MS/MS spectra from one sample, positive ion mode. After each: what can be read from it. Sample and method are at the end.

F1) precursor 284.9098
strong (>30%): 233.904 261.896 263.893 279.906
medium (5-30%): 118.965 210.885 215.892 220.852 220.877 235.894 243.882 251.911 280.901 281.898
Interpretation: Reads as inorganic or metal-containing ion. Retention time: 7.0 min.

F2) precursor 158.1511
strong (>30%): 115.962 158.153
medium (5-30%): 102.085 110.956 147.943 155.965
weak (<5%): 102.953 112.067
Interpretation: Reads as inorganic or metal-containing ion. A better scan would help confirm this. Retention time: 7.2 min.

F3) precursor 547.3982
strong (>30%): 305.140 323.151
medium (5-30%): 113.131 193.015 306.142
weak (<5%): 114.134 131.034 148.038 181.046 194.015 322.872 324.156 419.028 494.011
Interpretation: Ion C33H55O6+, likely [M+H]+ of C33H54O6; structure open. A better scan would help confirm this. Retention time: 7.2 min.
Chance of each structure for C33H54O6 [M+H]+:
Tris(2-ethylhexyl)trimellitate, CCCCC(CC)COC(=O)c1ccc(C(=O)OCC(CC)CCCC)c(C(=O)OCC(CC)CCCC)c1 (0.40)
trioctyl benzene-1,2,4-tricarboxylate, CCCCCCCCOC(=O)c1ccc(C(=O)OCCCCCCCC)c(C(=O)OCCCCCCCC)c1 (0.19)
tris(2-methylheptyl) benzene-1,2,4-tricarboxylate, CCCCCC(C)COC(=O)c1ccc(C(=O)OCC(C)CCCCC)c(C(=O)OCC(C)CCCCC)c1 (0.08)
CCCCCC(C)COC(=O)c1ccc(C(=O)OCCC(C)CCCC)c(C(=O)OCCCCC(C)CC)c1 (0.03)
tris(3-ethyl-2-methylpentyl) benzene-1,2,4-tricarboxylate, CCC(CC)C(C)COC(=O)c1ccc(C(=O)OCC(C)C(CC)CC)c(C(=O)OCC(C)C(CC)CC)c1 (0.03)
not listed (0.27)
Assigned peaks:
305.140 C17H21O5+
113.131 C8H17+

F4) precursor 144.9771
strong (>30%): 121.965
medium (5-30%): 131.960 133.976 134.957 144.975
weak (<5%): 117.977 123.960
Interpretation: Reads as inorganic or metal-containing ion. A better scan would help confirm this. Retention time: 7.2 min.

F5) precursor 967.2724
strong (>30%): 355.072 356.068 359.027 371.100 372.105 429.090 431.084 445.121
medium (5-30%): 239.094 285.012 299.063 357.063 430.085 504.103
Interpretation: Reads as siloxane background ion. Retention time: 7.3 min.

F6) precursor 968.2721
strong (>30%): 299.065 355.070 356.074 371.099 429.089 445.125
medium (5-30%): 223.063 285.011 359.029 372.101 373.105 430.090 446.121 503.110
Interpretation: Reads as siloxane background ion. A better scan would help confirm this. Retention time: 7.3 min.

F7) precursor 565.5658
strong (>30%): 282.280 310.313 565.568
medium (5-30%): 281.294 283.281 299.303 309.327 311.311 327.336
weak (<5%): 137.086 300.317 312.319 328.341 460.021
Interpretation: The ion is C36H73N2O2+. Class: Fatty Acyls. A better scan would help confirm this. Retention time: 7.3 min.
Assigned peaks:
565.568 precursor
327.336 C20H43N2O+
309.327 C20H41N2+
299.303 C18H39N2O+
282.280 C18H36NO+
281.294 C18H37N2+

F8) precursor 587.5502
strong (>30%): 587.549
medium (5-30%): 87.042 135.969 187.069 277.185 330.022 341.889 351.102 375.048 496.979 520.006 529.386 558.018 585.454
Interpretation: The ion is C36H72N2NaO2+. Another ion of the same compound would help confirm this. Retention time: 7.4 min.

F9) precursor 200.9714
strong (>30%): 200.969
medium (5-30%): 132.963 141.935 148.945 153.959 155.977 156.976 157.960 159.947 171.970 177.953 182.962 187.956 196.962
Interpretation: Reads as inorganic or metal-containing ion. A better scan would help confirm this. Retention time: 7.4 min.

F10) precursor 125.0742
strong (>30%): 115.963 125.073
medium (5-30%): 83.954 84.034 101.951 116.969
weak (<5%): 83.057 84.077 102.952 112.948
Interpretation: Reads as inorganic or metal-containing ion. Retention time: 7.5 min.

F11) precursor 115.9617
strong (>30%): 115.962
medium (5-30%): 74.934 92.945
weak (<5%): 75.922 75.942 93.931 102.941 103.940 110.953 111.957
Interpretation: Reads as inorganic or metal-containing ion. Retention time: 7.5 min.

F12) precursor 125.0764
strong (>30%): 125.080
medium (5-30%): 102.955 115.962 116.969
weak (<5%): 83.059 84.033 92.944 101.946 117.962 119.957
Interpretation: Reads as inorganic or metal-containing ion. Retention time: 7.5 min.

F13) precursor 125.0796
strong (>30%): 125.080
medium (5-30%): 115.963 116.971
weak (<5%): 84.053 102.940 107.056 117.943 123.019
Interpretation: Reads as inorganic or metal-containing ion. A better scan would help confirm this. Retention time: 7.5 min.

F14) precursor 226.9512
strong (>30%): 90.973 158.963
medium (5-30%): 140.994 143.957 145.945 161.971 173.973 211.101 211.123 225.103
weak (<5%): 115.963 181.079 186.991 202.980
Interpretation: Reads as inorganic or metal-containing ion. Retention time: 7.5 min.

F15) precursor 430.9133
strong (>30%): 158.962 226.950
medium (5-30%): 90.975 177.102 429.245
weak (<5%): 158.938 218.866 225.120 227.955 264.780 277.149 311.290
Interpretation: Reads as inorganic or metal-containing ion. Retention time: 7.5 min.

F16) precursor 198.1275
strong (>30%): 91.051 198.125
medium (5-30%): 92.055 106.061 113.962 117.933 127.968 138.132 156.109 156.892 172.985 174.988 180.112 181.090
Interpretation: The ion is C14H16N+. A better scan would help confirm this. Retention time: 7.5 min.

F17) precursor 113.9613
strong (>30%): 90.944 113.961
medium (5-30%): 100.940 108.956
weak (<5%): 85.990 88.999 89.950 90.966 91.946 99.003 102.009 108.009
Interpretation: Reads as inorganic or metal-containing ion. Retention time: 7.5 min.

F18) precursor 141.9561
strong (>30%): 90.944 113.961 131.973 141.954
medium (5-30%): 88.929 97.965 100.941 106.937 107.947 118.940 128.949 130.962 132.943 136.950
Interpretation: Reads as inorganic or metal-containing ion. Retention time: 7.6 min.

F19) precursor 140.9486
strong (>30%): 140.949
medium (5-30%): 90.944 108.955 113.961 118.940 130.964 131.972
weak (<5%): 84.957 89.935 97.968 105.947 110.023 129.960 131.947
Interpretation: Reads as inorganic or metal-containing ion. Retention time: 7.6 min.

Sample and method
Organism or sample type: Homo sapiens
MS platform: maXis
Clinical group: healthy
Material: urine
Project: DrugMetabolism
